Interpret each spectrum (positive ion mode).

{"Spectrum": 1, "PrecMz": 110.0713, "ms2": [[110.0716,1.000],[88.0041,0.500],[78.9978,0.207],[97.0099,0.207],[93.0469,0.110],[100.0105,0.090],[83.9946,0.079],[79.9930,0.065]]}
Ion C5H8N3+, likely [M+H]+ of C5H7N3; structure open. Observed at 9.2 min.

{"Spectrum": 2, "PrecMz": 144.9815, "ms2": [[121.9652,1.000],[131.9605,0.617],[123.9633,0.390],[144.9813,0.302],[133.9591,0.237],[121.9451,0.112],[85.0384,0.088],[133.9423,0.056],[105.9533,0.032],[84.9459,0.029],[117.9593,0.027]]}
Reads as inorganic or metal-containing ion. (p = 0.80). Observed at 9.3 min.

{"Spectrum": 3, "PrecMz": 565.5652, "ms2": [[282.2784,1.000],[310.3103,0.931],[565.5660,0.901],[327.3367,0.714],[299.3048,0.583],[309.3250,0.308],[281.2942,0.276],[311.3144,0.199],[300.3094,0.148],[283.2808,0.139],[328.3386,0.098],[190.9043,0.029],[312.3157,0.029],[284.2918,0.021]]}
[M+H]+ of C36H72N2O2; probably N-[2-(hexadecanoylamino)ethyl]octadecanamide, CCCCCCCCCCCCCCCCCC(=O)NCCNC(=O)CCCCCCCCCCCCCCC or a near isomer. (p = 0.73). Observed at 9.5 min.
Structure candidates for C36H72N2O2 [M+H]+, most likely first: N-[2-(hexadecanoylamino)ethyl]octadecanamide, CCCCCCCCCCCCCCCCCC(=O)NCCNC(=O)CCCCCCCCCCCCCCC: 0.73; none of these: 0.27
Peaks: 281.2942 = C18H37N2+; 282.2784 = C18H36NO+; 299.3048 = C18H39N2O+; 309.3250 = C20H41N2+; 310.3103 = C20H40NO+; 327.3367 = C20H43N2O+; 565.5660 = C36H73N2O2+ (precursor)

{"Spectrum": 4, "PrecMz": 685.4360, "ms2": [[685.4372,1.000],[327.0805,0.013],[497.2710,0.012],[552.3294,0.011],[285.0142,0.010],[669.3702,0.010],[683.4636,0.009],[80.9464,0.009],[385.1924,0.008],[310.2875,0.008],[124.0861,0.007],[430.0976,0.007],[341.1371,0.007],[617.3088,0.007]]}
Ion formula probably C42H63NaO4P+. This scan alone may not settle the call. Observed at 9.6 min.

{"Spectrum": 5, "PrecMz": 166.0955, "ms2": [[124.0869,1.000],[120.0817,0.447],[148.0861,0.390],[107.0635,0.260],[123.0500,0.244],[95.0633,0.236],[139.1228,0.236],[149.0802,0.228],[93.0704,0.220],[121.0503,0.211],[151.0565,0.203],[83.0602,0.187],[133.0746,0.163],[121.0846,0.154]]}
Low-mass fragments fit 83.0602 C4H7N2+. Observed at 9.6 min.

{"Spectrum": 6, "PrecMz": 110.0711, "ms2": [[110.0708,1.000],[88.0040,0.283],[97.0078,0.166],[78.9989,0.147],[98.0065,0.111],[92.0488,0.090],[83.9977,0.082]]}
Ion C5H8N3+, likely [M+H]+ of C5H7N3; structure open. Observed at 9.7 min.

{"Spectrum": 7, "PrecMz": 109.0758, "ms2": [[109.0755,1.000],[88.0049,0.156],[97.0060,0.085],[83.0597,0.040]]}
Ion formula C6H9N2+; adduct and structure open. This scan alone may not settle the call. Observed at 9.7 min.

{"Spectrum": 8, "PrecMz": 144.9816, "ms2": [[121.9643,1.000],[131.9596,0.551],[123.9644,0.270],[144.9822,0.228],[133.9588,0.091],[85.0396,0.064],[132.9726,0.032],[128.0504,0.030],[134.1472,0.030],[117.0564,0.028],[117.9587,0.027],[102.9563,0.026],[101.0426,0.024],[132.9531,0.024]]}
Reads as inorganic or metal-containing ion. (p = 0.80). Observed at 9.9 min.

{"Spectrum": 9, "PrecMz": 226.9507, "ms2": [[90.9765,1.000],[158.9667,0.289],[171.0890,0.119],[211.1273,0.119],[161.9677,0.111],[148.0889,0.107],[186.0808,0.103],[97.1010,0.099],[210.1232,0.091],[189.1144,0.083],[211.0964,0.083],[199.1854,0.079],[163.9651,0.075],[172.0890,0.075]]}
Probably not a sample metabolite as such: salt cluster ion, C3H3O6Na4+. This scan alone may not settle the call. (p = 0.95). Observed at 9.9 min.

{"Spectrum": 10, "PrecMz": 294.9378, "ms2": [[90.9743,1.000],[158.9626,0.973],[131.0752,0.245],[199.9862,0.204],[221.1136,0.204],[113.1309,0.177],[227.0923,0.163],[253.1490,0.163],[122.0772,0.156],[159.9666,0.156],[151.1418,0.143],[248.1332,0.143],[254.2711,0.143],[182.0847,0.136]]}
Ion formula probably C6H8NaO6S3+. This ion alone may not settle the call. Some main peaks are unassigned, so the spectrum may be mixed. Observed at 9.9 min.

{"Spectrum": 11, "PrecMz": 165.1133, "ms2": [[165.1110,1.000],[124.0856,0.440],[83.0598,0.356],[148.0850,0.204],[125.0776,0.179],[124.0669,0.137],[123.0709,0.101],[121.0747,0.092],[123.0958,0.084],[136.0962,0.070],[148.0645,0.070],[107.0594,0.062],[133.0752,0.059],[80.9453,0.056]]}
Possibly a dimer of the ion at 83.0598. Low-mass fragments fit 133.0752 C8H9N2+, 83.0598 C4H7N2+. Observed at 10.0 min.

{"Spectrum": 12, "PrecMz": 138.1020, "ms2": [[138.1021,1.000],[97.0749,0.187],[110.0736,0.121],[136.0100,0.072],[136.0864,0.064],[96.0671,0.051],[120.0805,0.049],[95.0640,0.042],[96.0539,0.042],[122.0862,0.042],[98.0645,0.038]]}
Ion formula probably C7H12N3+. Observed at 10.0 min.

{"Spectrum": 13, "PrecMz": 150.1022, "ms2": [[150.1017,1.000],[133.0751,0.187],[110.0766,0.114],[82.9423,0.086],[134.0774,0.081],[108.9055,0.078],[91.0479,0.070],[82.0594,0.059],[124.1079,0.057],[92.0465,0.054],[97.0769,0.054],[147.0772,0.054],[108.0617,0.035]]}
Ion formula C8H12N3+; adduct and structure open. This scan alone may not settle the call. Observed at 10.0 min.

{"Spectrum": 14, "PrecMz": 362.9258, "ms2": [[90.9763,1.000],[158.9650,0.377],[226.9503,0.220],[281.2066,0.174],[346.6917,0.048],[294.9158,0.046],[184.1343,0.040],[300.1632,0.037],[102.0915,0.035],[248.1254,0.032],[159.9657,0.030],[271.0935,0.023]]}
Reads as inorganic or metal-containing ion. (p = 0.80). Observed at 10.0 min.

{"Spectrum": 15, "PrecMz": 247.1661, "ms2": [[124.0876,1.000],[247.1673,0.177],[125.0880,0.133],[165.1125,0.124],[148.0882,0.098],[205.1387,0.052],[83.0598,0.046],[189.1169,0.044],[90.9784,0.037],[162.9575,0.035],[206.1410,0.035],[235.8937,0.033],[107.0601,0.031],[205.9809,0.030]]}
Ion formula probably C12H19N6+. (p = 0.74). Observed at 10.0 min.
Peaks: 83.0598 = C4H7N2+; 124.0876 = C6H10N3+; 165.1125 = C8H13N4+ (loss of C4H6N2); 247.1673 = C12H19N6+ (precursor)

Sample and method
Source given for the study: Homo sapiens
Acquired on: maXis
Preparation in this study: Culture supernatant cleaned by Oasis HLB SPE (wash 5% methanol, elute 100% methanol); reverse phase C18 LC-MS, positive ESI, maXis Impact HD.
Run details: extract: SPE, 100% methanol elution; setting: aerobic; material: culture supernatant; strain: Streptococcus sanguinis CC94A; medium: reinforced clostridial medium; method: C18 reverse phase, positive ESI, maXis Impact HD
Project: HMP cultures full set
